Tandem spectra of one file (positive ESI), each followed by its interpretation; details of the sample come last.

{"spectrum": 1, "parent_mz": 256.3002, "mzs": [256.2998,144.1756,186.2213,145.1763,172.2053,187.2267,142.1689,85.8691,176.9807,184.2061,249.2518,141.9378,185.2327,135.0862,173.1122,116.1472,196.1203,212.2359], "intensities": [1.00,0.32,0.12,0.06,0.03,0.03,0.03,0.03,0.02,0.02,0.02,0.02,0.02,0.02,0.02,0.02,0.02,0.02], "ann": ["precursor","C9H22N+","C12H28N+","","C11H26N+","","","","","C12H26N+","","","","","","","","C14H30N+"]}
-> Tentative composition C17H38N+. Confidence 0.83. RT = 716 s

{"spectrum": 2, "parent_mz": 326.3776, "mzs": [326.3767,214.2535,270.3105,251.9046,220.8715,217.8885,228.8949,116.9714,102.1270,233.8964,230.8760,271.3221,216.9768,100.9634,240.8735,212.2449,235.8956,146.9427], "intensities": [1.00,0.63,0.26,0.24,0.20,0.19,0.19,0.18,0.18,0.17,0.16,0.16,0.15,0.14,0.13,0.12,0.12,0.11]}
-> Tentative composition C22H48N+. Some main peaks are unassigned, so the spectrum may be mixed. RT = 686 s

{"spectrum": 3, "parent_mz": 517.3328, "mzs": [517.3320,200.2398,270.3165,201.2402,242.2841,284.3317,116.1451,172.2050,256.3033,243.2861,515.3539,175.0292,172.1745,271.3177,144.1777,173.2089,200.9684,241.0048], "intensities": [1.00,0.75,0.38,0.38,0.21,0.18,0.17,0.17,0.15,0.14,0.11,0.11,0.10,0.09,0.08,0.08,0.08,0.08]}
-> Small ions: 172.2050 C11H26N+, 116.1451 C7H18N+. RT = 730 s

{"spectrum": 4, "parent_mz": 284.3310, "mzs": [284.3318,186.2215,172.1982,115.9611,200.2391,215.8872,158.1910,202.8716,142.1585,230.8980,242.2813,187.2230,210.8835,240.8786,116.9779,194.8664,195.0919,196.2096], "intensities": [1.00,0.85,0.17,0.16,0.14,0.13,0.12,0.11,0.11,0.10,0.09,0.09,0.09,0.07,0.07,0.07,0.07,0.07], "ann": ["precursor","C12H28N+","","","C13H30N+","","C10H24N+","","C9H20N+","","","","","","","","",""]}
-> Tentative composition C19H42N+. Confidence 0.70. RT = 682 s

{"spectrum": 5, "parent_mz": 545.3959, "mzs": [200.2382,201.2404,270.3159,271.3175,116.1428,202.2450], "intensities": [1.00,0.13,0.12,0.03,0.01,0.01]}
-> Candidate ion formulas, none certain: C32H53N2O5+ (69% of fragment height). RT = 712 s

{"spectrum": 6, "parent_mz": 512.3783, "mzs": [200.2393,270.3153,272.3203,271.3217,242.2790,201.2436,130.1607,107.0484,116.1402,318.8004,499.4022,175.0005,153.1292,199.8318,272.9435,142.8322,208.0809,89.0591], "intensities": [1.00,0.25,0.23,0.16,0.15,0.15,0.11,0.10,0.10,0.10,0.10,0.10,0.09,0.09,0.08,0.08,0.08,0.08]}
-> Small ions: 153.1292 C10H17O+, 130.1607 C8H20N+, 89.0591 C4H9O2+. RT = 684 s

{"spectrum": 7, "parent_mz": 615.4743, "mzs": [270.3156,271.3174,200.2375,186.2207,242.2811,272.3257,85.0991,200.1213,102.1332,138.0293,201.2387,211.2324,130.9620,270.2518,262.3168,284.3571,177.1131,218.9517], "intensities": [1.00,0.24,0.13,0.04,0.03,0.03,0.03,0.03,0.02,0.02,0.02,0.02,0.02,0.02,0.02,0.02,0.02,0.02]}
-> Candidate ion formulas, none certain: C37H63N2O5+ (42% of fragment height). RT = 702 s

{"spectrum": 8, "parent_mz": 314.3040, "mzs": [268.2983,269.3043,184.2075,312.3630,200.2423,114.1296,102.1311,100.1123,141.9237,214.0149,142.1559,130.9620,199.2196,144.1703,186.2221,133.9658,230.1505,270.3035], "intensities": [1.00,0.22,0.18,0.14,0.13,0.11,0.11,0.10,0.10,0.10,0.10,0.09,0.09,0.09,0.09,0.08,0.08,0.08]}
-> Candidate ion formulas, none certain: C19H40NO2+ (33% of fragment height). Mass differences fit CH2O2 to 268.2983. Small ions: 114.1296 C7H16N+, 100.1123 C6H14N+. RT = 704 s

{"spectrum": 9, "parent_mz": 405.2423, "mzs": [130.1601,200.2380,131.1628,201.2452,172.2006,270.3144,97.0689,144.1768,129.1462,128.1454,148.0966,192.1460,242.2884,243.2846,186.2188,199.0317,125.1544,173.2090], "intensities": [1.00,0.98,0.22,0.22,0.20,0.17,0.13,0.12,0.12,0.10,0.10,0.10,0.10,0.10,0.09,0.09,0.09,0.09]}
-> Small ions: 148.0966 C6H14NO3+, 130.1601 C8H20N+, 128.1454 C8H18N+. RT = 707 s

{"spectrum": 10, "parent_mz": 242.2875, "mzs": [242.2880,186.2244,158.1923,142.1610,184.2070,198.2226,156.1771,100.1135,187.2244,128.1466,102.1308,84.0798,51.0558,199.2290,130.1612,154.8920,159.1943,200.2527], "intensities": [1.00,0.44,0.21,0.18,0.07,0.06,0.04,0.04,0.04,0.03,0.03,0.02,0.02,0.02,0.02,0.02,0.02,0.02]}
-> Mass differences fit C4H8 to 186.2244. Small ions: 158.1923 C10H24N+, 142.1610 C9H20N+, 100.1135 C6H14N+. RT = 673 s

{"spectrum": 11, "parent_mz": 256.3007, "mzs": [256.3011,144.1755,186.2225,102.1312,172.2024,145.1793,188.2262,185.9234,66.9131,158.1982,145.9684,144.0225,145.9228,195.1085,160.0738,153.1488,184.2090,187.2225], "intensities": [1.00,0.22,0.12,0.04,0.03,0.03,0.03,0.02,0.02,0.02,0.02,0.02,0.02,0.02,0.02,0.02,0.02,0.02], "ann": ["precursor","C9H22N+","C12H28N+","","","","","","","","","","","","","","",""]}
-> Tentative composition C17H38N+. Class: Organonitrogen compounds. Confidence 0.80. RT = 684 s

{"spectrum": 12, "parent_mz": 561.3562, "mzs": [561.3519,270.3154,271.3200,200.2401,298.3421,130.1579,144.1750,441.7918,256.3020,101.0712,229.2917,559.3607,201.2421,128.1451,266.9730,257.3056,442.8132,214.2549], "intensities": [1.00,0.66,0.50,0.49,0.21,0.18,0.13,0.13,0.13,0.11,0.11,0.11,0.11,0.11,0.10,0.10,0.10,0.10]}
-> Small ions: 144.1750 C9H22N+, 130.1579 C8H20N+, 128.1451 C8H18N+, 101.0712 C4H9N2O+. RT = 728 s

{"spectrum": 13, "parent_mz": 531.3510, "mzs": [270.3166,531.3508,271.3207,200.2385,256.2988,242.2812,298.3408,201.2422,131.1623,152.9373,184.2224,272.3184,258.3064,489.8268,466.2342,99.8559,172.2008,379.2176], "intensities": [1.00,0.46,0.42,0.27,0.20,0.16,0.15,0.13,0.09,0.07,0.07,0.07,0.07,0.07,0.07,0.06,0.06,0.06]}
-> No annotation. RT = 692 s

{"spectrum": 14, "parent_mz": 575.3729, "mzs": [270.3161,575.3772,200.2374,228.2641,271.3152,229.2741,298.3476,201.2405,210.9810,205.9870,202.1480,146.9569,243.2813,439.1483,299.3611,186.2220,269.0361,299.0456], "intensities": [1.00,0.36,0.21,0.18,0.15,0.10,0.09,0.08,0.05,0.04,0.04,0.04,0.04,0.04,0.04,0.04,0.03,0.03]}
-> Candidate ion formulas, none certain: C32H51N2O7+ (55% of fragment height). RT = 726 s

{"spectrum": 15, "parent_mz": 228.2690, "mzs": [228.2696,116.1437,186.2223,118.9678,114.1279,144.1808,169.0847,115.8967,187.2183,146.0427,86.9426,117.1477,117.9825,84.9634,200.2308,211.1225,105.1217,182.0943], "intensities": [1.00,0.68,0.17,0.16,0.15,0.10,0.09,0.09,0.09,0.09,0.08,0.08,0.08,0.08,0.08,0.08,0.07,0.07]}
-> Tentative composition C15H34N+. RT = 724 s

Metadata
Source given for the study: environmental samples
Mass spectrometer: maXis
Preparation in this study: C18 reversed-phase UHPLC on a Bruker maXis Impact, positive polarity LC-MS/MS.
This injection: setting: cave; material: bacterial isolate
Data set: Cave Bacteria Metabolic Profiling
Tags: Cave Bacteria
Accession: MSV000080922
